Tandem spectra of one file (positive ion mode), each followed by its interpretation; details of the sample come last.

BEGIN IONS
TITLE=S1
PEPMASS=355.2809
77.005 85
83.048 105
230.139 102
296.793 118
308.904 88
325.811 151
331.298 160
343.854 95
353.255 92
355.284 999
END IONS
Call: The ion is C19H40NaO4+. This ion alone may not settle the call. Retention 333 s.

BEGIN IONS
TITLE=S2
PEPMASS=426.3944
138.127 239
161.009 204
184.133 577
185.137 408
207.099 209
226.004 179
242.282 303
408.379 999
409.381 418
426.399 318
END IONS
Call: Best ion formula, uncertain: C26H52NO3+. This scan alone may not settle the call. Retention 416 s.

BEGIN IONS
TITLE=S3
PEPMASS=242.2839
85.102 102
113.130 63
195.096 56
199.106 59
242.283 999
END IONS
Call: The ion is C16H36N+. This scan alone may not settle the call. Retention 370 s.

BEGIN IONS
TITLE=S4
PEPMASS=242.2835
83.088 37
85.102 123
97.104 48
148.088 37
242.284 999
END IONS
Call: The ion is C16H36N+. This scan alone may not settle the call. Retention 305 s.

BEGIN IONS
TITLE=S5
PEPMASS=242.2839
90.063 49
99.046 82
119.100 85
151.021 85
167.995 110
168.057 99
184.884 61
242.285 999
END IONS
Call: Best ion formula, uncertain: C16H36N+. Retention 281 s.

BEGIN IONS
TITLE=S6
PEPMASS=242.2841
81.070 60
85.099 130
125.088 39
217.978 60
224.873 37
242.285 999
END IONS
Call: The ion is C16H36N+. This scan alone may not settle the call. Retention 281 s.

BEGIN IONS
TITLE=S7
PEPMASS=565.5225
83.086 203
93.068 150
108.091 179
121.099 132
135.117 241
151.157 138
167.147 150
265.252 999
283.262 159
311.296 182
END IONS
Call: Best ion formula, uncertain: C36H69O4+. This scan alone may not settle the call. (p = 0.85). Retention 421 s.
Annotated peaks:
83.086: C6H11+
135.117: C10H15+
265.252: C18H33O+
283.262: C18H35O2+

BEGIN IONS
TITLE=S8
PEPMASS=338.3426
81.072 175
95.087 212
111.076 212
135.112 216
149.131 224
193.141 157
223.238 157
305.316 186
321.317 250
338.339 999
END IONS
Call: Best ion formula, uncertain: C22H44NO+. Much of the strong signal is not assigned to this ion. Retention 429 s.

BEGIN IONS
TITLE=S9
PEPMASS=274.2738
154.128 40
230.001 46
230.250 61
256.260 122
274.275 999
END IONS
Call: The ion is C16H36NO2+. Retention 249 s.

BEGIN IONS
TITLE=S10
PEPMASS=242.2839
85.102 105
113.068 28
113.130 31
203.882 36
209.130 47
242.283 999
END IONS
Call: The ion is C16H36N+. Retention 339 s.

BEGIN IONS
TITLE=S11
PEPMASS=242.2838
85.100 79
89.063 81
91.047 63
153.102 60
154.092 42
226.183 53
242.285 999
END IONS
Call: The ion is C16H36N+. Retention 311 s.

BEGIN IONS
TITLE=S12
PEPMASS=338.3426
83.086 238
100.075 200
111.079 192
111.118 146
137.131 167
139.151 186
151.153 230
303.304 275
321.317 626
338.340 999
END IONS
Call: Likely the lipid FA 22:1 amide (C22H43NO, [M+H]+). (p = 0.74). Retention 430 s.
Annotated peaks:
83.086: C6H11+
100.075: C5H10NO+
111.079: C7H11O+
111.118: C8H15+
137.131: C10H17+
303.304: C22H39+ loss of H2O + NH3
321.317: C22H41O+ loss of NH3
338.340: C22H44NO+ precursor

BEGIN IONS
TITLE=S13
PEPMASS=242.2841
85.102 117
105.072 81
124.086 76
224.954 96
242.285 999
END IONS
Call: The ion is C16H36N+. Retention 421 s.

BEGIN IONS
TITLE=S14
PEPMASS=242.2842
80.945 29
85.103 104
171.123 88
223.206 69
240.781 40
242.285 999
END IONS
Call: The ion is C16H36N+. Retention 304 s.

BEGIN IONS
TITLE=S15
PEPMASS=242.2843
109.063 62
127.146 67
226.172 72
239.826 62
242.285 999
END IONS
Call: Best ion formula, uncertain: C16H36N+. Retention 426 s.

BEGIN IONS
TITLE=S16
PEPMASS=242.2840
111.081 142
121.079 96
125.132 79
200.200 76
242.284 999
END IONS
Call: Best ion formula, uncertain: C16H36N+. Retention 318 s.

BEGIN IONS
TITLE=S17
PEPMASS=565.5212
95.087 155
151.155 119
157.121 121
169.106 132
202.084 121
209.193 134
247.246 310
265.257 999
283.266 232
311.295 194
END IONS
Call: Best ion formula, uncertain: C36H69O4+. Much of the strong signal is not assigned to this ion. Retention 423 s.

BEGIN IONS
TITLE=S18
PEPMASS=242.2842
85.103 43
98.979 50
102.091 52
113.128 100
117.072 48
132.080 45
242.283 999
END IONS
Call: The ion is C16H36N+. Retention 442 s.

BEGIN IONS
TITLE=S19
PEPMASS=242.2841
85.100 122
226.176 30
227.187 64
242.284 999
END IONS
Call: Best ion formula, uncertain: C16H36N+. This scan alone may not settle the call. Retention 316 s.

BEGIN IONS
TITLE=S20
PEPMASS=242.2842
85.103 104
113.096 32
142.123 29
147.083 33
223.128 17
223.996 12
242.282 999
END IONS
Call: The ion is C16H36N+. Retention 301 s.

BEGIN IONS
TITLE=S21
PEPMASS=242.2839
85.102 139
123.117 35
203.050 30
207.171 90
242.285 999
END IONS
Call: The ion is C16H36N+. Retention 409 s.

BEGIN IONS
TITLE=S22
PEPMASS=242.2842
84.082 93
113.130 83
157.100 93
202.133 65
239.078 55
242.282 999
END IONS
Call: The ion is C16H36N+. Retention 358 s.

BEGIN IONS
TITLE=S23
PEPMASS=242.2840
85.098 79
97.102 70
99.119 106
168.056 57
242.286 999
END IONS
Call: The ion is C16H36N+. Retention 420 s.

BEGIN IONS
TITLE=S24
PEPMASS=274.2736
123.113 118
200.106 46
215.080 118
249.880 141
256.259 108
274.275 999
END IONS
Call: Best ion formula, uncertain: C16H36NO2+. Retention 240 s.

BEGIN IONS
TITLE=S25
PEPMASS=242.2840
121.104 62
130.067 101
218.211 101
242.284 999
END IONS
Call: Best ion formula, uncertain: C16H36N+. Retention 367 s.

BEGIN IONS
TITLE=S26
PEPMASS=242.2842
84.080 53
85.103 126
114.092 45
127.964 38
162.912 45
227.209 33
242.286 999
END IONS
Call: Best ion formula, uncertain: C16H36N+. Retention 310 s.

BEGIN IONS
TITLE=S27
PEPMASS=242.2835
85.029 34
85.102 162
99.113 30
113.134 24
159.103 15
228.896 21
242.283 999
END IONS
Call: Best ion formula, uncertain: C16H36N+. This scan alone may not settle the call. Retention 376 s.

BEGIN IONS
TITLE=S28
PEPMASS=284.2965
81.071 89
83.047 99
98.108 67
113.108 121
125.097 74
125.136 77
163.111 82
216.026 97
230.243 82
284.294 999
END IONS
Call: Best ion formula, uncertain: C18H38NO+. This scan alone may not settle the call. Retention 412 s.

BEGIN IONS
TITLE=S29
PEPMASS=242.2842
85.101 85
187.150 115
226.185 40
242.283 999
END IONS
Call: The ion is C16H36N+. Retention 424 s.

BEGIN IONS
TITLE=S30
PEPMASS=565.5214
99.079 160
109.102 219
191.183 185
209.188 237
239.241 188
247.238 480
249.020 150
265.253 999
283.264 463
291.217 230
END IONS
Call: Best ion formula, uncertain: C36H69O4+. Retention 415 s.

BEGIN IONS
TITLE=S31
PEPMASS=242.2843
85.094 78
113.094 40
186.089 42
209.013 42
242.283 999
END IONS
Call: Best ion formula, uncertain: C16H36N+. Retention 416 s.

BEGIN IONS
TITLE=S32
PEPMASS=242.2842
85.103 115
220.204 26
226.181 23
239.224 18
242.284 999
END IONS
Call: The ion is C16H36N+. Retention 351 s.

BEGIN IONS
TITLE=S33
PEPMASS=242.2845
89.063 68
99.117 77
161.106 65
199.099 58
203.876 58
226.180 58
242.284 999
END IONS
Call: The ion is C16H36N+. Retention 362 s.

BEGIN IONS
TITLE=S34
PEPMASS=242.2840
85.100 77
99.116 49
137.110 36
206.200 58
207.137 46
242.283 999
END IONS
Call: The ion is C16H36N+. Retention 361 s.

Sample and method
MS platform: maXis
Run type: blank
Study: AMG 500 09202016
Repository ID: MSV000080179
